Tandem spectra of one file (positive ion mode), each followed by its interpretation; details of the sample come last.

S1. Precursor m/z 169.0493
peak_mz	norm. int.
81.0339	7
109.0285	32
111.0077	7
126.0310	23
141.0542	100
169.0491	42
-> Likely formula C8H8O4 ([M+H]+, ion C8H9O4+). Elutes at 227 s.
Peak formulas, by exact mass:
169.0491 C8H9O4+ precursor
141.0542 C7H9O3+
126.0310 C6H6O3+•
111.0077 C5H3O3+
109.0285 C6H5O2+
81.0339 C5H5O+
Structure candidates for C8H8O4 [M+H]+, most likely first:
0.30 2,6-Dimethoxyquinone, COC1=CC(=O)C=C(OC)C1=O
0.17 2,5-Dimethoxy-1,4-benzoquinone, COC1=CC(=O)C(OC)=CC1=O
0.09 4,5-dimethoxycyclohexa-3,5-diene-1,2-dione, COC1=CC(=O)C(=O)C=C1OC
0.05 3,5-dimethoxycyclohexa-3,5-diene-1,2-dione, COC1=CC(=O)C(=O)C(OC)=C1
0.39 something else

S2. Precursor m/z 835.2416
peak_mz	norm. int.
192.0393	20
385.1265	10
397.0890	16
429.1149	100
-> Ion formula probably C40H44NaO18+. Elutes at 228 s.

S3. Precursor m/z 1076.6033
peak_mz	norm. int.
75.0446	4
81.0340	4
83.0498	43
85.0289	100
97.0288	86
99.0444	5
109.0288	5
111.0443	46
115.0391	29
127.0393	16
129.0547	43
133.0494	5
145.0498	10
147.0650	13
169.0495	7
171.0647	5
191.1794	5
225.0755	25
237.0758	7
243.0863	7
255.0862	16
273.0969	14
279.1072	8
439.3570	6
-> [M+NH4]+ of C53H86O21; a weak lead is CC1OC(OC2C(OC3C(OC4CCC5(C)C(CCC6(C)C5CC=C5C7CC(C)(C)CCC7(C(=O)OC7OC(CO)C(O)C(O)C7O)CCC56C)C4(C)C)OCC(O)C3O)OC(CO)C(O)C2O)C(O)C(O)C1O or something close to it. Class: Prenol lipids. Elutes at 264 s.
Peak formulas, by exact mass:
439.3570 C30H47O2+
279.1072 C11H19O8+
273.0969 C12H17O7+
255.0862 C12H15O6+
243.0863 C11H15O6+
237.0758 C12H13O5+
225.0755 C11H13O5+
191.1794 C14H23+
171.0647 C8H11O4+
169.0495 C8H9O4+
147.0650 C6H11O4+
145.0498 C6H9O4+
133.0494 C5H9O4+
129.0547 C6H9O3+
127.0393 C6H7O3+
115.0391 C5H7O3+
111.0443 C6H7O2+
109.0288 C6H5O2+
99.0444 C5H7O2+
97.0288 C5H5O2+
85.0289 C4H5O2+
83.0498 C5H7O+
81.0340 C5H5O+
75.0446 C3H7O2+

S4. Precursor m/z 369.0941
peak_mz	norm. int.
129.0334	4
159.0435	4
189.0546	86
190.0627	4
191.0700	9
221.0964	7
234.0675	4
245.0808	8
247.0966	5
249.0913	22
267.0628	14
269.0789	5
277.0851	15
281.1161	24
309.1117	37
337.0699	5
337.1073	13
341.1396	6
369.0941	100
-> Ion formula probably C18H18NaO7+. Elutes at 274 s.
Peak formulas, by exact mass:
369.0941 C18H18NaO7+ precursor
337.0699 C17H14NaO6+
281.1161 C16H18NaO3+
269.0789 C14H14NaO4+
267.0628 C14H12NaO4+
249.0913 C17H13O2+
247.0966 C14H15O4+
245.0808 C14H13O4+
221.0964 C16H13O+
191.0700 C11H11O3+
189.0546 C11H9O3+
159.0435 C10H7O2+
129.0334 C9H5O+

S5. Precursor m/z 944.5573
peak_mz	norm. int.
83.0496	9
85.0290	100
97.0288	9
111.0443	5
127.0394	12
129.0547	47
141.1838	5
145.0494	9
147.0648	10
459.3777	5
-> [M+NH4]+ of C48H78O17; a weak lead is CC1OC(OC2C(OC3C(OC4CCC5(C)C(CCC6(C)C5CC=C5C7CC(C)(C)CCC7(C(=O)O)CCC56C)C4(C)C)OC(CO)C(O)C3O)OC(CO)C(O)C2O)C(O)C(O)C1O or something close to it. Class: Prenol lipids. Elutes at 275 s.
Peak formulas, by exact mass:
147.0648 C6H11O4+
145.0494 C6H9O4+
129.0547 C6H9O3+
127.0394 C6H7O3+
111.0443 C6H7O2+
97.0288 C5H5O2+
85.0290 C4H5O2+
83.0496 C5H7O+
Structure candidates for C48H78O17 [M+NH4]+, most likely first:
0.26 CC1OC(OC2C(O)C(CO)OC(OC3CCC4(C)C(CCC5(C)C4CC=C4C6CC(C)(C)CCC6(C(=O)OC6OC(CO)C(O)C(O)C6O)CCC45C)C3(C)C)C2O)C(O)C(O)C1O
0.17 CC1OC(OC2C(OC3C(OC4CCC5(C)C(CCC6(C)C5CC=C5C7CC(C)(C)CCC7(C(=O)O)CCC56C)C4(C)C)OC(CO)C(O)C3O)OC(CO)C(O)C2O)C(O)C(O)C1O
0.11 CC1OC(OC2C(CO)OC(OCC3OC(OC4CCC5(C)C(CCC6(C)C5CC=C5C7CC(C)(C)CCC7(C(=O)O)CCC56C)C4(C)C)C(O)C(O)C3O)C(O)C2O)C(O)C(O)C1O
0.08 CC1OC(OC2C(O)C(CO)OC(OC3C(OC4CCC5(C)C(CCC6(C)C5CC=C5C7CC(C)(C)CCC7(C(=O)O)CCC56C)C4(C)C)OC(CO)C(O)C3O)C2O)C(O)C(O)C1O
0.38 something else

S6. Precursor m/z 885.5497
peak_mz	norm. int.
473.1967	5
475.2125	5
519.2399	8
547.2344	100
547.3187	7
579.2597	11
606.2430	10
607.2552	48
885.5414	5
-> [M+H]+ of C55H72N4O6; a weak lead is Pheophytin-b, C=Cc1c(C)c2cc3nc(c4c5[nH]c(cc6nc(cc1[nH]2)C(C=O)=C6CC)c(C)c5C(=O)C4C(=O)OC)C(CCC(=O)OCC=C(C)CCCC(C)CCCC(C)CCCC(C)C)C3C or something close to it. Class: Tetrapyrroles and derivatives. Elutes at 819 s.
Peak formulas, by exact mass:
607.2552 C35H35N4O6+
579.2597 C34H35N4O5+
547.3187 C33H43N2O5+
547.2344 C33H31N4O4+
519.2399 C32H31N4O3+
Structure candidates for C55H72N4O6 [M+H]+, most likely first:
0.49 Pheophytin-b, C=Cc1c(C)c2cc3nc(c4c5[nH]c(cc6nc(cc1[nH]2)C(C=O)=C6CC)c(C)c5C(=O)C4C(=O)OC)C(CCC(=O)OCC=C(C)CCCC(C)CCCC(C)CCCC(C)C)C3C
0.51 something else

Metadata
Organism: Stachytarpheta cayennensis
Instrument: Q Exactive
Preparation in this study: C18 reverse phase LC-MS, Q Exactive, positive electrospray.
Run details: material: plant; extract: methanol-water (4:1); method: C18 reverse phase, positive mode, Q Exactive; latitude and longitude as deposited: 21.63 N, 158.04 W
Data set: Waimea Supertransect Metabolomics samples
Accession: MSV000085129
